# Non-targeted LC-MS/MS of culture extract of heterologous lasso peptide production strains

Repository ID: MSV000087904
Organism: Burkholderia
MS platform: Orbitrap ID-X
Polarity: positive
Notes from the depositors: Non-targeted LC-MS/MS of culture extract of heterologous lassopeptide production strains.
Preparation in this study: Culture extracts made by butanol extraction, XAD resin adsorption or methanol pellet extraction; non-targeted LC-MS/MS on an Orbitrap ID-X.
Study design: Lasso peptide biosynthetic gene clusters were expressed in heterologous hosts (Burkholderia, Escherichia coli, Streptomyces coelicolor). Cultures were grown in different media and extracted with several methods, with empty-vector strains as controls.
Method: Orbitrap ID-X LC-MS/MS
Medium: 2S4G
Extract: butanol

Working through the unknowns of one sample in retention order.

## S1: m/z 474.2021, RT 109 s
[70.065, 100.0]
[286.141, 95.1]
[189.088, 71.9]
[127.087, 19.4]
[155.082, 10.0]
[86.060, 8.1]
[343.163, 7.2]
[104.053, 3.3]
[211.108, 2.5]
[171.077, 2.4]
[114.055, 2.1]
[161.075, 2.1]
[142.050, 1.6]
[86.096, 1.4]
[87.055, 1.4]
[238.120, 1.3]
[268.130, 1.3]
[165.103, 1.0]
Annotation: Ion C19H32N5O7S+, likely [M+H]+ of C19H31N5O7S; structure open. Likely class: Polypeptides. This scan alone may not settle the call. Confidence 0.86.
Possible structures for C19H31N5O7S [M+H]+ (probability): CS(=O)CCC(NC(=O)C1CCCN1C(=O)CN)C(=O)NCC(=O)N1CCCC1C(=O)O (in silico) (12%) | none of these (88%)
Assigned peaks: m/z 70.065 C4H8N+ | m/z 86.060 C4H8NO+ | m/z 127.087 C6H11N2O+ | m/z 155.082 C7H11N2O2+ | m/z 189.088 C7H13N2O4+ | m/z 286.141 C12H20N3O5+

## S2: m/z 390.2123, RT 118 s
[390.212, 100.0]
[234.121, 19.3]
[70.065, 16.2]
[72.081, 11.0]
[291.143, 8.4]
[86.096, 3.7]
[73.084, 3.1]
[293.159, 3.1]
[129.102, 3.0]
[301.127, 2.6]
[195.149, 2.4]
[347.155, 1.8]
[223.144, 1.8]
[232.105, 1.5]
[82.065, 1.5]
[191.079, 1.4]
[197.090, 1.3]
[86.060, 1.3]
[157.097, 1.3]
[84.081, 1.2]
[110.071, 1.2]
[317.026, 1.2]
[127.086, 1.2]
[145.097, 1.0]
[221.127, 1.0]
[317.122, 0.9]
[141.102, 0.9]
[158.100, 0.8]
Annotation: Ion formula probably C17H29N5NaO4+. Confidence 0.59.
Assigned peaks: m/z 70.065 C4H8N+ | m/z 72.081 C4H10N+ | m/z 82.065 C5H8N+ | m/z 84.081 C5H10N+ | m/z 86.060 C4H8NO+ | m/z 86.096 C5H12N+ | m/z 110.071 C5H8N3+ | m/z 127.086 C6H11N2O+ | m/z 129.102 C6H13N2O+ | m/z 141.102 C7H13N2O+ | m/z 145.097 C6H13N2O2+ | m/z 157.097 C7H13N2O2+ | m/z 191.079 C8H12N2NaO2+ | m/z 195.149 C11H19N2O+ | m/z 197.090 C7H14N2NaO3+ | m/z 223.144 C12H19N2O2+ | m/z 232.105 C10H15N3NaO2+ | m/z 234.121 C10H17N3NaO2+ | m/z 291.143 C12H20N4NaO3+ loss of C5H9NO | m/z 293.159 C12H22N4NaO3+ loss of C5H7NO | m/z 301.127 C13H18N4NaO3+ loss of C4H11NO | m/z 317.122 C13H18N4NaO4+ loss of C4H11N | m/z 390.212 precursor

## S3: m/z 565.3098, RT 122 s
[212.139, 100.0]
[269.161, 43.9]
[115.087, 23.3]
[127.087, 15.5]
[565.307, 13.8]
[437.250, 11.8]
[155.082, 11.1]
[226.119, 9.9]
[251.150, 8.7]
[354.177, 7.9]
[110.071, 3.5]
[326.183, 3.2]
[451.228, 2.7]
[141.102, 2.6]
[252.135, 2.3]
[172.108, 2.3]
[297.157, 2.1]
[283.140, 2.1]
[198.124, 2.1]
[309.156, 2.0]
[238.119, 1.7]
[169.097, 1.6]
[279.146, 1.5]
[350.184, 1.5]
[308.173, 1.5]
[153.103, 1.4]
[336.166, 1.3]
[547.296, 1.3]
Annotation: Ion formula probably C25H41N8O7+. Confidence 0.59.
Assigned peaks: m/z 115.087 C5H11N2O+ | m/z 127.087 C6H11N2O+ | m/z 155.082 C7H11N2O2+ | m/z 212.139 C10H18N3O2+ | m/z 226.119 C10H16N3O3+ | m/z 251.150 C12H19N4O2+ | m/z 269.161 C12H21N4O3+ | m/z 354.177 C15H24N5O5+ | m/z 437.250 C20H33N6O5+ | m/z 565.307 precursor
